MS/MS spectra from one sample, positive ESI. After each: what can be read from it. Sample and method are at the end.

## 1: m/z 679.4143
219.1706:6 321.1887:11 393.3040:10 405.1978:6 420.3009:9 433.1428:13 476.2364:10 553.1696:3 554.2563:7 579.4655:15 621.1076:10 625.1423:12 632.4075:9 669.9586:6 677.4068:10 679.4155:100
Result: Ion formula C39H60NaO8+; adduct and structure open. This ion alone may not settle the call. Retention 7.4 min.

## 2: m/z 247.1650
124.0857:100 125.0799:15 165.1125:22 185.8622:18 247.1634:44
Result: Ion formula C12H19N6+; adduct and structure open. A better scan would help confirm this. Confidence 0.93. Retention 7.7 min.
Fragment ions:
  124.0857: C6H10N3+
  125.0799: C5H9N4+
  165.1125: C8H13N4+
  247.1634: C12H19N6+ (precursor)

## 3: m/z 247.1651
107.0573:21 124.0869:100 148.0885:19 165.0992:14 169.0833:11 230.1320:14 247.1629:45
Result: Ion formula C12H19N6+; adduct and structure open. A better scan would help confirm this. Confidence 0.94. Retention 7.3 min.
Fragment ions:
  124.0869: C6H10N3+
  247.1629: C12H19N6+ (precursor)

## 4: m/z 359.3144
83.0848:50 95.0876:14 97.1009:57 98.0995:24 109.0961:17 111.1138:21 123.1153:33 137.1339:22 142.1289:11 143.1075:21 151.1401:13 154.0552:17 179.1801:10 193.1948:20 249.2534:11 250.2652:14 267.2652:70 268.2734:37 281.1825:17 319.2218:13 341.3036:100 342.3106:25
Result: Likely formula C21H42O4 ([M+H]+, ion C21H43O4+). Class: Glycerolipids. Confidence 0.89. Retention 7.8 min.
Fragment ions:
  83.0848: C6H11+
  97.1009: C7H13+
  123.1153: C9H15+
  143.1075: C8H15O2+
  179.1801: C13H23+
  193.1948: C14H25+
  267.2652: C18H35O+
  341.3036: C21H41O3+

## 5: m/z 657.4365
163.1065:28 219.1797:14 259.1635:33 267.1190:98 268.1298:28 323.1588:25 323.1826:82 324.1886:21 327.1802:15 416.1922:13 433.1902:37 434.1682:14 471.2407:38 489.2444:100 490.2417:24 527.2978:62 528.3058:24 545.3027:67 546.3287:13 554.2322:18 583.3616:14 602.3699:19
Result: Tentatively CC(C)(C)c1cc(CCC(=O)OCC(CO)(CO)COC(=O)CCc2cc(C(C)(C)C)c(O)c(C(C)(C)C)c2)cc(C(C)(C)C)c1O (C39H60O8, [M+H]+). Class: Benzene and substituted derivatives. Confidence 0.55. Retention 7.4 min.
Fragment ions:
  267.1190: C14H19O5+
  323.1826: C18H27O5+
  327.1802: C17H27O6+
  471.2407: C27H35O7+
  489.2444: C27H37O8+
  527.2978: C31H43O7+
  545.3027: C31H45O8+
  583.3616: C35H51O7+
Ranked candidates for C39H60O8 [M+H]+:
  55% CC(C)(C)c1cc(CCC(=O)OCC(CO)(CO)COC(=O)CCc2cc(C(C)(C)C)c(O)c(C(C)(C)C)c2)cc(C(C)(C)C)c1O
  4% CC(C)(C)c1cc(CCC(=O)OCC(C)(COC(=O)CCc2cc(C(C)(C)C)c(O)c(C(C)(C)C)c2)C(O)O)cc(C(C)(C)C)c1O
  41% not listed

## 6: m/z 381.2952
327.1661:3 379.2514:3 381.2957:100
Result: Best ion formula, uncertain: C21H42NaO4+. This ion alone may not settle the call. Retention 7.8 min.

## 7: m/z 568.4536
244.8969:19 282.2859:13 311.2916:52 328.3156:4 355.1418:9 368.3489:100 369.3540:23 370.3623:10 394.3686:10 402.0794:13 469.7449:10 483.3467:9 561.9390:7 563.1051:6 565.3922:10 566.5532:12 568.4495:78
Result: Likely formula C33H61NO6 ([M+H]+, ion C33H62NO6+). A better scan would help confirm this. Confidence 0.77. Retention 7.4 min.
Fragment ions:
  311.2916: C20H39O2+
  368.3489: C23H46NO2+
  370.3623: C23H48NO2+
  394.3686: C25H48NO2+
  568.4495: C33H62NO6+ (precursor)
Ranked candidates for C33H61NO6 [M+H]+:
  15% CCCCCCCCCCCCCCCCCC(=O)OCCN1C(C)(C)CC(OC(=O)CCC(=O)O)CC1(C)C (in silico)
  85% not listed

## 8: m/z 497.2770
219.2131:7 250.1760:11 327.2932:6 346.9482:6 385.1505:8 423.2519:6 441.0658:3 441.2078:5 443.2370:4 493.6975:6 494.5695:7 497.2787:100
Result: Ion formula C28H43NaO4P+; adduct and structure open. This ion alone may not settle the call. Retention 7.1 min.

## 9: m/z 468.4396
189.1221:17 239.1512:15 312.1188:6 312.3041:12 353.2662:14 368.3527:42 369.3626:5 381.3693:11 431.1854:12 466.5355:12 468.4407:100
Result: Ion formula C29H58NO3+; adduct and structure open. A better scan would help confirm this. Retention 7.4 min.

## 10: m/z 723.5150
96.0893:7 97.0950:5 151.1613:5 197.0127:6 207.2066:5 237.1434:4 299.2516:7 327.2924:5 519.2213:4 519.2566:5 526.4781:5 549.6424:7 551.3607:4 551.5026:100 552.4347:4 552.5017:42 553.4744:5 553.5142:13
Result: Best ion formula, uncertain: C38H76O10P+. Retention 7.1 min.
Fragment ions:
  551.5026: C35H67O4+

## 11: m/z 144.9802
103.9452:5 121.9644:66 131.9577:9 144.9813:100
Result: Best ion formula, uncertain: C2H7ClO3P+. A better scan would help confirm this. Retention 7.6 min.

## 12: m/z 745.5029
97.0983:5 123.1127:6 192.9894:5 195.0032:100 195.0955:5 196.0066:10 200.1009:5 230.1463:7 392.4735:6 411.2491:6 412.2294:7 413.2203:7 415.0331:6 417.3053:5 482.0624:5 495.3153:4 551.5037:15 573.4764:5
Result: Best ion formula, uncertain: C38H75NaO10P+. Class: Glycerophospholipids. Confidence 0.80. Retention 7.2 min.
Fragment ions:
  411.2491: C19H40O7P+
  417.3053: C21H47NaO4P+

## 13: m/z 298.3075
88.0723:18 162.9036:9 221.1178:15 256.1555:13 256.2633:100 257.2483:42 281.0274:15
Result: Ion formula C19H40NO+; adduct and structure open. A better scan would help confirm this. Retention 8.0 min.

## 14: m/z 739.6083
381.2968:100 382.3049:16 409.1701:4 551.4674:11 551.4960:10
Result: Best ion formula, uncertain: C42H84NaO8+. A better scan would help confirm this. Confidence 0.83. Retention 7.9 min.
Fragment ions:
  551.4674: C32H64NaO5+

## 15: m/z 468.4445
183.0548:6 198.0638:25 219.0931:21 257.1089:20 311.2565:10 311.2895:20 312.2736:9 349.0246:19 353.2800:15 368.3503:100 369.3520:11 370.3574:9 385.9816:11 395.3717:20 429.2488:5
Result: Ion formula C29H58NO3+; adduct and structure open. A better scan would help confirm this. Retention 7.4 min.

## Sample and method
Source: Staphylococcus aureus
Mass spectrometer: maXis
Clinical group: atopic dermatitis
Extract: ethyl acetate/methanol 50/50, SPE Oasis HLB
Material: bacterial isolate extract
Project: Staphylococcus aureus with Solid Phase Extraction
Tags: metabolomics, LC-MS
